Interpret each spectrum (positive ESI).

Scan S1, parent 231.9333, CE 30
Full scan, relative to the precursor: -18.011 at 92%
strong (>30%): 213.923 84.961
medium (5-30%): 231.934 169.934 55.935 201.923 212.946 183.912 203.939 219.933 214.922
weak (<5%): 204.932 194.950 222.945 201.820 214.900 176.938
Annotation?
Likely inorganic or metal-containing ion. Confidence 0.80. Retention 3.8 min.

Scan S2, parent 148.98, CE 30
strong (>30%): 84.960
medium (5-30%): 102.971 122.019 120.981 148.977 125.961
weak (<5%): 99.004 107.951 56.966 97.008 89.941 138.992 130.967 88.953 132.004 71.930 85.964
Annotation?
Likely inorganic or metal-containing ion. Confidence 0.80. Retention 3.8 min.

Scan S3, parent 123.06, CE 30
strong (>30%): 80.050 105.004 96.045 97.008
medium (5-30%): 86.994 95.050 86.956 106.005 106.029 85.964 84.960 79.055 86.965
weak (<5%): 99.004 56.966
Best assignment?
No confident match or formula. Retention 3.9 min.

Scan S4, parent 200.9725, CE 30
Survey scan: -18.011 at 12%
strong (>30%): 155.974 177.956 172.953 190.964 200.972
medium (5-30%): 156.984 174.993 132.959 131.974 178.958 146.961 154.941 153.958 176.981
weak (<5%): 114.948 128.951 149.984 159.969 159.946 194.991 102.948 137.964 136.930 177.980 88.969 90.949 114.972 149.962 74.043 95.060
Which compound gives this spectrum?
Likely inorganic or metal-containing ion. Confidence 0.80. Retention 3.9 min.

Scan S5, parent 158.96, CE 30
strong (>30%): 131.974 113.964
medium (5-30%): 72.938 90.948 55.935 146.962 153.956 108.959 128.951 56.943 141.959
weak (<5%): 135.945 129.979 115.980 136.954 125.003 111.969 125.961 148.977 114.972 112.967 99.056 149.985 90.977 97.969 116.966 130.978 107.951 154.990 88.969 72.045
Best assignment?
Likely inorganic or metal-containing ion. Confidence 0.80. Retention 3.9 min.

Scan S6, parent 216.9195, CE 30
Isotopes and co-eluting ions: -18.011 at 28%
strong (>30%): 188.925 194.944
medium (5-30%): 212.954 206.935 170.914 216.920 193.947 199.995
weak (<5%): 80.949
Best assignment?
Likely inorganic or metal-containing ion. Confidence 0.80. Retention 3.9 min.

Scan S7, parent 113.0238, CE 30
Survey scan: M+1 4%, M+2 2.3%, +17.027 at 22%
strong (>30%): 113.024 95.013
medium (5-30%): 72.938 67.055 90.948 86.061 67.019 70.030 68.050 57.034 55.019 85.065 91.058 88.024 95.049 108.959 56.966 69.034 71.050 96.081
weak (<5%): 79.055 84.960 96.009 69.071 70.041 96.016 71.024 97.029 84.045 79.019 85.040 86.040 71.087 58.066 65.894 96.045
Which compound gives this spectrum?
By mass alone: 95.013 C5H3O2+, 69.034 C4H5O+, 67.019 C4H3O+, 57.034 C3H5O+, 55.019 C3H3O+. Retention 3.9 min.

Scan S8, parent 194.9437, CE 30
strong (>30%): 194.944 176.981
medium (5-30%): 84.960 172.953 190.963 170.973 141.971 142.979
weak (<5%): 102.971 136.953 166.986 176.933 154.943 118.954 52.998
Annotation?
Likely inorganic or metal-containing ion. Confidence 0.80. Retention 3.9 min.

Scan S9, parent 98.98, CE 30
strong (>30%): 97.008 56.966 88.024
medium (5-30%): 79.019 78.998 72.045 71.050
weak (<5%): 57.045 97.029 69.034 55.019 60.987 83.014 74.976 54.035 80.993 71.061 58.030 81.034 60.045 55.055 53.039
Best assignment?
Unassigned. Retention 3.9 min.

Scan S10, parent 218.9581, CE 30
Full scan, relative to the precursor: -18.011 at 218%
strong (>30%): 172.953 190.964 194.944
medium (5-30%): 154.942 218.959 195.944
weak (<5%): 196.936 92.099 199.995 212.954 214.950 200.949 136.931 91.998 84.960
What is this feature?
Likely inorganic or metal-containing ion. Confidence 0.80. Retention 3.9 min.

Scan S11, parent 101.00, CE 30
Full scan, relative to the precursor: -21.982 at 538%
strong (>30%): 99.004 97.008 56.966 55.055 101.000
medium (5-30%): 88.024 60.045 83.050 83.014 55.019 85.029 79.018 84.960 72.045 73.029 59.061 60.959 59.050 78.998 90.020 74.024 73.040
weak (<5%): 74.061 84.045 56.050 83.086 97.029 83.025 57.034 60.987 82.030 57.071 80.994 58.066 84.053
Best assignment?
Not annotated. Retention 3.9 min.

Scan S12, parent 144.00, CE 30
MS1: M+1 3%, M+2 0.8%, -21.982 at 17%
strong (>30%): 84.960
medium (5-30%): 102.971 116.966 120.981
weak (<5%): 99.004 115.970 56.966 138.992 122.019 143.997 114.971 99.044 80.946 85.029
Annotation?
Likely inorganic or metal-containing ion. Confidence 0.80. Retention 4.0 min.

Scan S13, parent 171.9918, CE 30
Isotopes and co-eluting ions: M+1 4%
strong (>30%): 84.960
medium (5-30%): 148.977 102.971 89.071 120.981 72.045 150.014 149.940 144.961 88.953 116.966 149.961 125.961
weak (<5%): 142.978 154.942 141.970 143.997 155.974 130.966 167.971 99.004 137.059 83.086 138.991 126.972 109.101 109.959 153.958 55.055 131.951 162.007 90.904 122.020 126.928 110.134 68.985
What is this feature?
Likely calcium adduct ion: CaC5H5N2ONa+. Confidence 0.54. Retention 4.0 min.

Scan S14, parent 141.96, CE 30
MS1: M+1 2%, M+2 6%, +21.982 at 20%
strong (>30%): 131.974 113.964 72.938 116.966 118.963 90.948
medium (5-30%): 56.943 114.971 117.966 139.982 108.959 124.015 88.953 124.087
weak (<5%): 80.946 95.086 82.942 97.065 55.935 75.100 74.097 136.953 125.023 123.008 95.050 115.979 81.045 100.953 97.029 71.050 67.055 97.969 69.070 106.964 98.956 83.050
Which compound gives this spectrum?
Likely inorganic or metal-containing ion. Confidence 0.80. Retention 4.0 min.

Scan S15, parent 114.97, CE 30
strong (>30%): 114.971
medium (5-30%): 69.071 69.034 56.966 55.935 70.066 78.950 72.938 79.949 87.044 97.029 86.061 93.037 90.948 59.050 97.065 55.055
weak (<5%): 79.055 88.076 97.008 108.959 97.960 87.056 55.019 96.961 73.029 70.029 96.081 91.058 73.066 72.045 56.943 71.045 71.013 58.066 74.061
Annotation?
Unknown. The spectrum may be mixed. Retention 4.0 min.

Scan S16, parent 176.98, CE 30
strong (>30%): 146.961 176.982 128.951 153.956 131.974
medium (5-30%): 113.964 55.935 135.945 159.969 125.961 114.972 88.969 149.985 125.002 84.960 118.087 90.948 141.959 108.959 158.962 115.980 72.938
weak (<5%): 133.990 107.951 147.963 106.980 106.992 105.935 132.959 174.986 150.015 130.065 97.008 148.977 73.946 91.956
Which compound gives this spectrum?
Likely inorganic or metal-containing ion. Confidence 0.80. The spectrum may be mixed. Retention 4.0 min.

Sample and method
Organism: Zea mays
Acquired on: Thermo Q Exactive Orbitrap
Run details: time: 16 days after pollination; method: positive mode; treatment: control temperature (normal day / normal night); material: Maize kernel; chromatography: Reversed phase; ACE Excel 2 C18-PFP (100 x 2.1mm, 2um)
Data set: 2014 Biotron Experiment Metabolites
